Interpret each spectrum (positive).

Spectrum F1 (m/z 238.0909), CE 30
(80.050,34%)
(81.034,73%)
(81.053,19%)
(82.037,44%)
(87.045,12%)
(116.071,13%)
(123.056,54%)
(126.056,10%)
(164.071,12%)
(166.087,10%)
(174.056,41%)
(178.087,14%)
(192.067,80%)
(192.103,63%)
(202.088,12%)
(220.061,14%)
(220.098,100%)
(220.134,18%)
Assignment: Fragments with one fitting formula: 166.087 C9H12NO2+, 126.056 C6H8NO2+, 116.071 C5H10NO2+, 87.045 C4H7O2+, 81.034 C5H5O+, 80.050 C5H6N+.

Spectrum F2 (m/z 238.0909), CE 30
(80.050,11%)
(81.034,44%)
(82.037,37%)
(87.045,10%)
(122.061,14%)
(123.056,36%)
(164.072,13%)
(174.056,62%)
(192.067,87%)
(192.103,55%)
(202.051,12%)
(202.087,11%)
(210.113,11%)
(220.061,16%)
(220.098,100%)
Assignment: Fragments with one fitting formula: 122.061 C7H8NO+, 87.045 C4H7O2+, 81.034 C5H5O+, 80.050 C5H6N+.

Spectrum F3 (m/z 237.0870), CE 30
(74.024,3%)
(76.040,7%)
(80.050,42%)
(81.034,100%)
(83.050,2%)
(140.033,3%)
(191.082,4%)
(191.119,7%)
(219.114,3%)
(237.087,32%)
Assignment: Tentative composition C11H13N2O4+. A better scan would help confirm this. (p = 0.77).
Assigned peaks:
  76.040 = C2H6NO2+
  80.050 = C5H6N+
  81.034 = C5H5O+
  237.087 = C11H13N2O4+ precursor

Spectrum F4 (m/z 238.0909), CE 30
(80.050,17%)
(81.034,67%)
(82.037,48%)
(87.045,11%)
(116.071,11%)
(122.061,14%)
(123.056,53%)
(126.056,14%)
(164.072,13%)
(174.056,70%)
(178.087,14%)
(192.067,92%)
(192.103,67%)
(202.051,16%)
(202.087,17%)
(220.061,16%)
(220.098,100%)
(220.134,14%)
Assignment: Fragments with one fitting formula: 126.056 C6H8NO2+, 122.061 C7H8NO+, 116.071 C5H10NO2+, 87.045 C4H7O2+, 81.034 C5H5O+, 80.050 C5H6N+.

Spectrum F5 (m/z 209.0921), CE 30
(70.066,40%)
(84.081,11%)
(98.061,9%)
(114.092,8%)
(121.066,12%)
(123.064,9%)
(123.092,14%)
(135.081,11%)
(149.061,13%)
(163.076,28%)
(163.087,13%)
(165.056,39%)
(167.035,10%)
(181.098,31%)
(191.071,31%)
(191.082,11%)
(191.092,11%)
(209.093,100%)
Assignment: C10H13N2O3+; most likely C10H12N2O3 as [M+H]+. No structure assigned. (p = 0.75).
Assigned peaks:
  70.066 = C4H8N+
  84.081 = C5H10N+
  98.061 = C5H8NO+
  121.066 = C8H9O+ (loss of C2H4N2O2)
  123.092 = C7H11N2+ (loss of C3H2O3)
  135.081 = C9H11O+ (loss of CH2N2O2)
  149.061 = C9H9O2+ (loss of CH4N2O)
  163.087 = C9H11N2O+ (loss of CH2O2)
  165.056 = C9H9O3+ (loss of CH4N2)
  181.098 = C9H13N2O2+ (loss of CO)
  191.082 = C10H11N2O2+ (loss of H2O)
  209.093 = C10H13N2O3+ precursor

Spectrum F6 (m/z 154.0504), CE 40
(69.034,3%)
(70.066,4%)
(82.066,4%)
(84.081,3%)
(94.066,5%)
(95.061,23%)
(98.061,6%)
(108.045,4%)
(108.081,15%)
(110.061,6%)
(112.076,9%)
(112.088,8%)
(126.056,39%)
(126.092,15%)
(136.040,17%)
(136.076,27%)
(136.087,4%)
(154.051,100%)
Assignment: C7H8NO3+; most likely C7H7NO3 as [M+H]+. No structure assigned.

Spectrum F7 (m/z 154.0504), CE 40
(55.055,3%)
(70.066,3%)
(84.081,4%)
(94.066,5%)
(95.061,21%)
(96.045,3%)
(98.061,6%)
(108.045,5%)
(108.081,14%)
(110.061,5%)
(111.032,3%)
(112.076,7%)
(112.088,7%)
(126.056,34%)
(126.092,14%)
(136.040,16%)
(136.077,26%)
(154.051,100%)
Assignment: C7H8NO3+; most likely C7H7NO3 as [M+H]+. No structure assigned.

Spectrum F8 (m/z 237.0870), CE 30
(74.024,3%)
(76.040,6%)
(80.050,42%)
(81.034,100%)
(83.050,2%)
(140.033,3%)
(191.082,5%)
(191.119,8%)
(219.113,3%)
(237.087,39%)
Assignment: Tentative composition C11H13N2O4+. A better scan would help confirm this. (p = 0.77).
Assigned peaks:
  76.040 = C2H6NO2+
  80.050 = C5H6N+
  81.034 = C5H5O+
  191.082 = C10H11N2O2+ (loss of CH2O2)
  237.087 = C11H13N2O4+ precursor

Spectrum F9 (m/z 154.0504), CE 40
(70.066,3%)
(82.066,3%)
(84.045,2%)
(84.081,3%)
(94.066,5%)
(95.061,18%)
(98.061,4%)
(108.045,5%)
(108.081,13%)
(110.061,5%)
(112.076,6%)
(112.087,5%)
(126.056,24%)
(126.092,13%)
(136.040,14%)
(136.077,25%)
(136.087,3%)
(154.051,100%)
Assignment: C7H8NO3+; most likely C7H7NO3 as [M+H]+. No structure assigned.

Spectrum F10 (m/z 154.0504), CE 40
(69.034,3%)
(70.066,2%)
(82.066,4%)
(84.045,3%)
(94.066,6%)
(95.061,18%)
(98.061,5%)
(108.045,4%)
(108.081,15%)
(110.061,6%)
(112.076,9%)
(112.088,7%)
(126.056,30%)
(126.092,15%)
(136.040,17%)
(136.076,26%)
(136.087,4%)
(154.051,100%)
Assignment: C7H8NO3+; most likely C7H7NO3 as [M+H]+. No structure assigned.

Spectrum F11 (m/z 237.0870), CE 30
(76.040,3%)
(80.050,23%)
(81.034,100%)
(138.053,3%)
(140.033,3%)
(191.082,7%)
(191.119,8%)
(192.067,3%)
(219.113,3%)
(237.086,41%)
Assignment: Tentative composition C11H13N2O4+. A better scan would help confirm this. (p = 0.70).
Assigned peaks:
  80.050 = C5H6N+
  81.034 = C5H5O+
  191.082 = C10H11N2O2+ (loss of CH2O2)
  237.086 = C11H13N2O4+ precursor

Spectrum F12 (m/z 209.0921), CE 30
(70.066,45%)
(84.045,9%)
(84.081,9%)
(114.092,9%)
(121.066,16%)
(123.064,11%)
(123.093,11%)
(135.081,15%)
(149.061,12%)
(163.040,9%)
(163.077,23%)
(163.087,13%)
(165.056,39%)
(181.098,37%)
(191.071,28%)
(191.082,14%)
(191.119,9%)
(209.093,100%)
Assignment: C10H13N2O3+; most likely C10H12N2O3 as [M+H]+. No structure assigned. (p = 0.74).
Assigned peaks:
  70.066 = C4H8N+
  84.045 = C4H6NO+
  84.081 = C5H10N+
  121.066 = C8H9O+ (loss of C2H4N2O2)
  123.093 = C7H11N2+ (loss of C3H2O3)
  135.081 = C9H11O+ (loss of CH2N2O2)
  149.061 = C9H9O2+ (loss of CH4N2O)
  163.040 = C9H7O3+ (loss of CH6N2)
  163.087 = C9H11N2O+ (loss of CH2O2)
  165.056 = C9H9O3+ (loss of CH4N2)
  181.098 = C9H13N2O2+ (loss of CO)
  191.082 = C10H11N2O2+ (loss of H2O)
  209.093 = C10H13N2O3+ precursor

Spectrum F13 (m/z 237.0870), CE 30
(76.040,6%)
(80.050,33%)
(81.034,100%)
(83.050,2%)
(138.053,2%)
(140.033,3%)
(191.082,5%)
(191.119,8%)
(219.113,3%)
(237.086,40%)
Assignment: Tentative composition C11H13N2O4+. A better scan would help confirm this. (p = 0.75).
Assigned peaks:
  76.040 = C2H6NO2+
  80.050 = C5H6N+
  81.034 = C5H5O+
  191.082 = C10H11N2O2+ (loss of CH2O2)
  237.086 = C11H13N2O4+ precursor

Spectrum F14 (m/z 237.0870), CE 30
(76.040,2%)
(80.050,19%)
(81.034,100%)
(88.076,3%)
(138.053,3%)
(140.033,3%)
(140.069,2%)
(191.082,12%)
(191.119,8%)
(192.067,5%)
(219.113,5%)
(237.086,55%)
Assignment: Mass differences fit CH2O2 to 191.082. Fragments with one fitting formula: 81.034 C5H5O+, 80.050 C5H6N+.

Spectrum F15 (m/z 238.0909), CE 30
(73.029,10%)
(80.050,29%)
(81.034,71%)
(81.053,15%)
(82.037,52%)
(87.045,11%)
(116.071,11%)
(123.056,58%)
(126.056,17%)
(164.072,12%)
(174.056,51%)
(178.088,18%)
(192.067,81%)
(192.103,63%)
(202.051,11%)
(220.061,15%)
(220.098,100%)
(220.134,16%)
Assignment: Fragments with one fitting formula: 126.056 C6H8NO2+, 116.071 C5H10NO2+, 87.045 C4H7O2+, 81.034 C5H5O+, 80.050 C5H6N+, 73.029 C3H5O2+.

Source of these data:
Mass spectrometer: Thermo Orbitrap Exploris 480
Preparation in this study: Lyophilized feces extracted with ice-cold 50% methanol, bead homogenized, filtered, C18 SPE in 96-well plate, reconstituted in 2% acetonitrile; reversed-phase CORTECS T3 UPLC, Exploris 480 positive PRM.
Run details: extract: 50% methanol, C18 solid phase extraction; clinical group: healthy control; material: feces; condition: Control; chromatography: Reversed phase; CORTECS UPLC T3 (50 x 2.1mm, 1.6um)
Project: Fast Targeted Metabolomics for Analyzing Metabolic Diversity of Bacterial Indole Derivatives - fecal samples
